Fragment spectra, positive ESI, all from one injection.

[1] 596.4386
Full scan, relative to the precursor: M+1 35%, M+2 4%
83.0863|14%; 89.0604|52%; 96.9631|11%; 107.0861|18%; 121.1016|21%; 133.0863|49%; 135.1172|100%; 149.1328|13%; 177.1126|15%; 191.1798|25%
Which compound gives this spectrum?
Best ion formula, uncertain: C30H62NO10+. Elutes at 14.1 min. Energy setting: 27.5.
Peaks:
- m/z 191.1798 C14H23+
- m/z 177.1126 C8H17O4+
- m/z 133.0863 C6H13O3+
- m/z 107.0861 C8H11+
- m/z 89.0604 C4H9O2+
- m/z 83.0863 C6H11+

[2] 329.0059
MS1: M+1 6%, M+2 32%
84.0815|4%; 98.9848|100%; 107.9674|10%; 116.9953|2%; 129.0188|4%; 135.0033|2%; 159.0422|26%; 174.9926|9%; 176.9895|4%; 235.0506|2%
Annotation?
Best ion formula, uncertain: C9H19Cl3O4P+. The selected precursor is its M+2 isotope peak. Elutes at 14.0 min. Energy setting: 27.5.

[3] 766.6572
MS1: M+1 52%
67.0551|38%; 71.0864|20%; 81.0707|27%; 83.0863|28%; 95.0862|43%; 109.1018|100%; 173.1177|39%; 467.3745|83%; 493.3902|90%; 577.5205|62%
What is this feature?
Best ion formula, uncertain: C46H88NO7+. Elutes at 14.0 min. Energy setting: 27.5.
Peaks:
- m/z 577.5205 C37H69O4+
- m/z 493.3902 C30H53O5+
- m/z 467.3745 C28H51O5+
- m/z 173.1177 C9H17O3+
- m/z 109.1018 C8H13+
- m/z 95.0862 C7H11+
- m/z 83.0863 C6H11+
- m/z 81.0707 C6H9+
- m/z 71.0864 C5H11+
- m/z 67.0551 C5H7+

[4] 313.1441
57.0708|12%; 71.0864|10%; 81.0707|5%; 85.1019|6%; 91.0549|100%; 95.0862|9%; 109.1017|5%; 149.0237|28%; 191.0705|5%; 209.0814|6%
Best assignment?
Likely Benzyl butyl phthalate, CCCCOC(=O)c1ccccc1C(=O)OCc1ccccc1 or a close isomer (C19H20O4, [M+H]+). Class: Benzene and substituted derivatives. The spectrum may be mixed. Elutes at 14.1 min. Energy setting: 27.5.
Chance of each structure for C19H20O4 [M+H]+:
- Benzyl butyl phthalate, CCCCOC(=O)c1ccccc1C(=O)OCc1ccccc1 89%
- something else 11%
Peaks:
- m/z 209.0814 C11H13O4+
- m/z 191.0705 C11H11O3+
- m/z 149.0237 C8H5O3+
- m/z 109.1017 C8H13+
- m/z 95.0862 C7H11+
- m/z 91.0549 C7H7+
- m/z 85.1019 C6H13+
- m/z 81.0707 C6H9+
- m/z 71.0864 C5H11+
- m/z 57.0708 C4H9+

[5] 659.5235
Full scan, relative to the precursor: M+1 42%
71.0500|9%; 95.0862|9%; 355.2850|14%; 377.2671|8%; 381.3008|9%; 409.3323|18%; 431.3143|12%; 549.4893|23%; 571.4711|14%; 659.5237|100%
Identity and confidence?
Best ion formula, uncertain: C39H72NaO6+. Elutes at 14.0 min. Energy setting: 27.5.
Peaks:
- m/z 659.5237 precursor
- m/z 571.4711 C35H64NaO4+ loss of C4H8O2
- m/z 431.3143 C25H44NaO4+
- m/z 377.2671 C21H38NaO4+
- m/z 95.0862 C7H11+
- m/z 71.0500 C4H7O+

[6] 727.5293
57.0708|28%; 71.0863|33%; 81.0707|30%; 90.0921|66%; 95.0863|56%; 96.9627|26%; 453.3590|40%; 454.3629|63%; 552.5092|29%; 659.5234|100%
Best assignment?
Best ion formula, uncertain: C43H76KO6+. Another ion of the same compound would help confirm this. Elutes at 13.9 min. Energy setting: 27.5.

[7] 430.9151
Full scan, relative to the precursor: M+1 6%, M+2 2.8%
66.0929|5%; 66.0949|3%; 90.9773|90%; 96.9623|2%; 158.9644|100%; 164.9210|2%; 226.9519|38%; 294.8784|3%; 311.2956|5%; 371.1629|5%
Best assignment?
Reads as salt cluster ion (C6H6O12Na7+). Elutes at 14.0 min. Energy setting: 27.5.

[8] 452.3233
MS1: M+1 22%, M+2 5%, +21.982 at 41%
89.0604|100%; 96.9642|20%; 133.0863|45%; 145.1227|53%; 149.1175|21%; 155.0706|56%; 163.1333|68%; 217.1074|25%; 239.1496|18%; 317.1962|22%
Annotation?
Likely Bis[2-(2-butoxyethoxy)ethyl] hexandioate, CCCCOCCOCCOC(=O)CCCCC(=O)OCCOCCOCCCC (C22H42O8, [M+NH4]+). Elutes at 14.0 min. Energy setting: 27.5.
Chance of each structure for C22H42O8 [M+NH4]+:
- Bis[2-(2-butoxyethoxy)ethyl] hexandioate, CCCCOCCOCCOC(=O)CCCCC(=O)OCCOCCOCCCC 72%
- something else 28%
Peaks:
- m/z 239.1496 C10H23O6+
- m/z 217.1074 C10H17O5+
- m/z 163.1333 C8H19O3+
- m/z 155.0706 C8H11O3+
- m/z 145.1227 C8H17O2+
- m/z 133.0863 C6H13O3+
- m/z 89.0604 C4H9O2+

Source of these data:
Organism or sample type: Homo sapiens
Instrument: Thermo Q Exactive Orbitrap
Preparation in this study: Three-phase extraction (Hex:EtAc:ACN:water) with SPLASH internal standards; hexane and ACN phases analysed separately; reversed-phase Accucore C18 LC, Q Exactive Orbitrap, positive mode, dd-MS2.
Extract: hexane phase (neutral lipids)
Clinical group: healthy
Material: adipose tissue
Sample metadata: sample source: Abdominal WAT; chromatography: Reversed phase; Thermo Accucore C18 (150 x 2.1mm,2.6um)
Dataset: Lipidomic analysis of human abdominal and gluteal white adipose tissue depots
